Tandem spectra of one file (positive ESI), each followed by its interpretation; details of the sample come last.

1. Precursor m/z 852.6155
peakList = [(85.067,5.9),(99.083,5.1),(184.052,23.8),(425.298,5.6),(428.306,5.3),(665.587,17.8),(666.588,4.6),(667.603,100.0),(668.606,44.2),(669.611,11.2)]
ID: Best ion formula, uncertain: C48H87NO9P+. Retention time: 8.5 min.
Assigned peaks: m/z 665.587 C45H77O3+; m/z 667.603 C45H79O3+

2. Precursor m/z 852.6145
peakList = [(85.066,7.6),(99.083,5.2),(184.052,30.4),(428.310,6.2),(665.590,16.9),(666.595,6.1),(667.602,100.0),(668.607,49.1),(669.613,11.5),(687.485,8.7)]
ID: Best ion formula, uncertain: C48H87NO9P+. Retention time: 9.2 min.
Assigned peaks: m/z 85.066 C5H9O+; m/z 667.602 C45H79O3+

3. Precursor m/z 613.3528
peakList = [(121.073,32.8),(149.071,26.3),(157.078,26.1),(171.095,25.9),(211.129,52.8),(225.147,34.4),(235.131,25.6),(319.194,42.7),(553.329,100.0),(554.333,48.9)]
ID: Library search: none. No confident formula. Mass differences fit C2H4O2 to 553.329. Retention time: 7.2 min.

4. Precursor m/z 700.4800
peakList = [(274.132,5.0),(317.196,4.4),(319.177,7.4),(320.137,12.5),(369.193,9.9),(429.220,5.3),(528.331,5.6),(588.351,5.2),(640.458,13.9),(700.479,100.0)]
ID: Best ion formula, uncertain: C41H66NO8+. This scan alone may not settle the call. Retention time: 9.5 min.

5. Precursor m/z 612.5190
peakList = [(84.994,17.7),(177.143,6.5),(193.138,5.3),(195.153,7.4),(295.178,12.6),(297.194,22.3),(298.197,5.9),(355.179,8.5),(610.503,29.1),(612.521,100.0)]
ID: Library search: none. No confident formula. Retention time: 9.1 min.

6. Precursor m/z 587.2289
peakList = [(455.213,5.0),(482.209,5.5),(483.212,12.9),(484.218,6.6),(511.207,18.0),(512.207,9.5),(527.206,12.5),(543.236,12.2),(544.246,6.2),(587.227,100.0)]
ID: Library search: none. No confident formula. Mass differences fit C2H4O2 to 527.206. Retention time: 7.7 min.

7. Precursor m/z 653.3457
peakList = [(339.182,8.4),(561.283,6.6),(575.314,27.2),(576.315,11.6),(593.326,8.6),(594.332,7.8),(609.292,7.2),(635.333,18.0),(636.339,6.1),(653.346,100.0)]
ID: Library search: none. No confident formula. Mass differences fit H2O to 635.333. Retention time: 6.8 min.

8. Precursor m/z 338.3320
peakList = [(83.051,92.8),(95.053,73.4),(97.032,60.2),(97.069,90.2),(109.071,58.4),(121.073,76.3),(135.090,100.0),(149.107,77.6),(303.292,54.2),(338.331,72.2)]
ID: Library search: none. No confident formula. Retention time: 8.7 min.

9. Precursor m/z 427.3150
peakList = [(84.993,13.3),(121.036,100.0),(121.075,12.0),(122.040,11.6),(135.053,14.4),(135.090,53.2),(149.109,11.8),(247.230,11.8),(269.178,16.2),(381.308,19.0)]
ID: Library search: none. No confident formula. Mass differences fit CH2O2 to 381.308. Retention time: 6.9 min.

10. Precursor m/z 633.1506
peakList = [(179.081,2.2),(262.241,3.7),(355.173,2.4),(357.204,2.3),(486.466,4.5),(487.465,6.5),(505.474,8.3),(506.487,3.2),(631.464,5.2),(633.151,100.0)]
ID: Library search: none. No confident formula. Retention time: 8.5 min.

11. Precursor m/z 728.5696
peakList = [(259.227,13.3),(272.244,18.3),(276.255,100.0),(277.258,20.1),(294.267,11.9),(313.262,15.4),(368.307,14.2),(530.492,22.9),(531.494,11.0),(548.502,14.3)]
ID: Best ion formula, uncertain: C41H78NO9+. This scan alone may not settle the call. Retention time: 9.2 min.

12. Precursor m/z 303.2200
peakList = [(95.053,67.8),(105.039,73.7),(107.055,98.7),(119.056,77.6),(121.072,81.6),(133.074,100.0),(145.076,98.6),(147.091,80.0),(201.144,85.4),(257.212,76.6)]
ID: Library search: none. No confident formula. Retention time: 6.8 min.

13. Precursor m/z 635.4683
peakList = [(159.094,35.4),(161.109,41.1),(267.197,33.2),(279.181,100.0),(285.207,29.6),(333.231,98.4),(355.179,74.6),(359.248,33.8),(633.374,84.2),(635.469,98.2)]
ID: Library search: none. No confident formula. Retention time: 8.2 min.

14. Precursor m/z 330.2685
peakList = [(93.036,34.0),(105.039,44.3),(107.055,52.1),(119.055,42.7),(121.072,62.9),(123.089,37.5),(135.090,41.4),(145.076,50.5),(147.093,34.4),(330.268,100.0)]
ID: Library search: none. No confident formula. Retention time: 7.6 min.

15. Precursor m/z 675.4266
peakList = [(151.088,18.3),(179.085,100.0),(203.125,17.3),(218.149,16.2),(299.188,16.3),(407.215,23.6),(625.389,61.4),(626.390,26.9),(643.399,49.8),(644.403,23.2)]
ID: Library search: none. No confident formula. Mass differences fit CH4O to 643.399. Retention time: 7.5 min.

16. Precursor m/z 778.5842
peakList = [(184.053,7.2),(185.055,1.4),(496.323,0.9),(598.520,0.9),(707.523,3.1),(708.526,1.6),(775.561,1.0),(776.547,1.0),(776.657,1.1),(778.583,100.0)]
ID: Best ion formula, uncertain: C43H81NNaO9+. This ion alone may not settle the call. Retention time: 9.9 min.
Assigned peaks: m/z 184.053 C12H8O2+•; m/z 496.323 C25H47NNaO7+; m/z 778.583 C43H81NNaO9+ (precursor)

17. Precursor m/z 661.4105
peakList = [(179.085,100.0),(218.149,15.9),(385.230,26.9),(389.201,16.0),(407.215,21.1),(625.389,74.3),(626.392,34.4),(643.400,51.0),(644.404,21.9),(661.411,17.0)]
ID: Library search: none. No confident formula. Mass differences fit H2O to 643.400, 2 H2O to 625.389. Retention time: 6.8 min.

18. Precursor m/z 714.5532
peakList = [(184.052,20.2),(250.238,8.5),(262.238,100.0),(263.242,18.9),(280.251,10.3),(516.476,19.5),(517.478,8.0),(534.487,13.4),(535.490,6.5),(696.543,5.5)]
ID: Tentatively the lipid HexCer 34:2;O3 (C40H75NO9, [M+H]+). Retention time: 9.0 min.
Assigned peaks: m/z 184.052 C12H8O2+•; m/z 262.238 C14H32NO3+; m/z 534.487 C34H64NO3+; m/z 696.543 C40H74NO8+ (loss of H2O)

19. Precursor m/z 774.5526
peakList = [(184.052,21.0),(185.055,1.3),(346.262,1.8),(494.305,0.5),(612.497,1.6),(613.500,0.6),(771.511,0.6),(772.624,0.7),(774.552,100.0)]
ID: Likely the lipid HexCer 37:4;O3 (C43H77NO9, [M+Na]+). This scan alone may not settle the call. Retention time: 9.3 min.
Assigned peaks: m/z 184.052 C12H8O2+•; m/z 612.497 C37H67NNaO4+; m/z 774.552 C43H77NNaO9+ (precursor)

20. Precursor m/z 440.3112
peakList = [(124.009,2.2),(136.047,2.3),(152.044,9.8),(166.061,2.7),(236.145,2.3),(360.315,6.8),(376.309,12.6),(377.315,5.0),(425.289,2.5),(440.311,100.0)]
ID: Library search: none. No confident formula. Retention time: 7.0 min.

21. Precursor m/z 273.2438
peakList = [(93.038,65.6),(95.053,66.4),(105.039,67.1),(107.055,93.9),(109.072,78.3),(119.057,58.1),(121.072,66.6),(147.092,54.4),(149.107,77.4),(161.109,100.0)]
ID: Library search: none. No confident formula. Retention time: 7.3 min.

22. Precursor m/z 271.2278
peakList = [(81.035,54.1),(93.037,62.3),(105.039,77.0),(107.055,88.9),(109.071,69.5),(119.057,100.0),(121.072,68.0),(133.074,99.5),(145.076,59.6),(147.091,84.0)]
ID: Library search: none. No confident formula. Retention time: 6.9 min.

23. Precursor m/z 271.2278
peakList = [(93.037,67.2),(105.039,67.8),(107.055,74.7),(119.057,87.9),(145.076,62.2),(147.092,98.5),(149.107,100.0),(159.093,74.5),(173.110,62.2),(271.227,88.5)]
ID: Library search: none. No confident formula. Retention time: 7.6 min.

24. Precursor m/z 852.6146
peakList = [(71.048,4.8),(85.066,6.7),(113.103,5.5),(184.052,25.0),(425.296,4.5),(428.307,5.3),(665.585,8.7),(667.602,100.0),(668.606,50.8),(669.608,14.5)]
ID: Best ion formula, uncertain: C48H87NO9P+. Retention time: 9.7 min.
Assigned peaks: m/z 667.602 C45H79O3+

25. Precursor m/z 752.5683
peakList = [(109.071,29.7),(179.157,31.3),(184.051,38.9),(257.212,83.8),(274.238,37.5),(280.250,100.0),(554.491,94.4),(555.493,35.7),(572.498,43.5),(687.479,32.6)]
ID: Best ion formula, uncertain: C43H78NO9+. This ion alone may not settle the call. Retention time: 9.4 min.

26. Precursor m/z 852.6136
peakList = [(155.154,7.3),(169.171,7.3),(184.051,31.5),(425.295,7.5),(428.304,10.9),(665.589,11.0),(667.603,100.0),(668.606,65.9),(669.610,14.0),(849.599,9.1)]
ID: Best ion formula, uncertain: C48H87NO9P+. Retention time: 7.8 min.
Assigned peaks: m/z 667.603 C45H79O3+

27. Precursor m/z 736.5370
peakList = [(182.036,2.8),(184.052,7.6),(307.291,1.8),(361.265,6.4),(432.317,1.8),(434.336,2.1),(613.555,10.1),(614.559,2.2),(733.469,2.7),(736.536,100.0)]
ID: Best ion formula, uncertain: C40H75NNaO9+. This ion alone may not settle the call. Retention time: 9.0 min.

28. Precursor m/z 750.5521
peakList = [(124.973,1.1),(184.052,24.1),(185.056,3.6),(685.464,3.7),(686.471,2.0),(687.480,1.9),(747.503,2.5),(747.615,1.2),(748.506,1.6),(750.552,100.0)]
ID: Likely the lipid HexCer 35:2;O3 (C41H77NO9, [M+Na]+). This ion alone may not settle the call. Retention time: 9.3 min.
Assigned peaks: m/z 184.052 C12H8O2+•; m/z 750.552 C41H77NNaO9+ (precursor)

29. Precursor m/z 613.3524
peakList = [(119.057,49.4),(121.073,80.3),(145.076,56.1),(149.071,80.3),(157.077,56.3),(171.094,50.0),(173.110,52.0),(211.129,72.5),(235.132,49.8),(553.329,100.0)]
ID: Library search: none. No confident formula. Mass differences fit C2H4O2 to 553.329. Low-mass fragments fit 145.076 C9H9N2+. Retention time: 6.8 min.

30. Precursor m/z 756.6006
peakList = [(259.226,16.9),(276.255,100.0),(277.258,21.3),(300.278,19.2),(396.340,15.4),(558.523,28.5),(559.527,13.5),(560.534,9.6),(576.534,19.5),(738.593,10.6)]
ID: Best ion formula, uncertain: C43H82NO9+. This scan alone may not settle the call. Retention time: 9.9 min.

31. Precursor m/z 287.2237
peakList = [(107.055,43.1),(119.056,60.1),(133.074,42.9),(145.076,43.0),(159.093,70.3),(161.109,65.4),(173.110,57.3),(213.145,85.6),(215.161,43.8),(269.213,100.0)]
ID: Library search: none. No confident formula. Mass differences fit H2O to 269.213. Low-mass fragments fit 145.076 C9H9N2+. Retention time: 7.1 min.

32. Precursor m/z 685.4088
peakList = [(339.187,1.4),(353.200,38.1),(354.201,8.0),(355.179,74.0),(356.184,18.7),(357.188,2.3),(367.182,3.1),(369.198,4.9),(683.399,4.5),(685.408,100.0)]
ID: Ion formula C41H58NaO7+; adduct and structure open. This ion alone may not settle the call. Retention time: 7.6 min.

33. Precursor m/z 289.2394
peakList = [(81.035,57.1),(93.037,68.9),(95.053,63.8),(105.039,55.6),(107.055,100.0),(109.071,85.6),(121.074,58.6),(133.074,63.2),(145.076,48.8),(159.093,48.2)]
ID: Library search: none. No confident formula. Low-mass fragments fit 145.076 C9H9N2+. Retention time: 7.6 min.

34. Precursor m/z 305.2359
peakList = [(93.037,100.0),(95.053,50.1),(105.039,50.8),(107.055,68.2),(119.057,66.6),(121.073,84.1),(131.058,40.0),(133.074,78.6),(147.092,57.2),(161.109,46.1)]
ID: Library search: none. No confident formula. Retention time: 7.2 min.

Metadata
Organism: Sarcophyton glaucum
Acquired on: maXis
Study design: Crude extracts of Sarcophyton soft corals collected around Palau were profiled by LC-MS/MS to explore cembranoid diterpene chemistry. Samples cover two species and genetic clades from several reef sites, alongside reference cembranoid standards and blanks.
Sample: method: C18 reverse phase, ESI positive, maXis; strain: S. glaucum clade F; material: soft coral crude extract; setting: West Channel; latitude and longitude as deposited: 7.54 N, 134.47 E; extract: dichloromethane-methanol (1:1)
Title: Sarcophyton coral samples from Palau
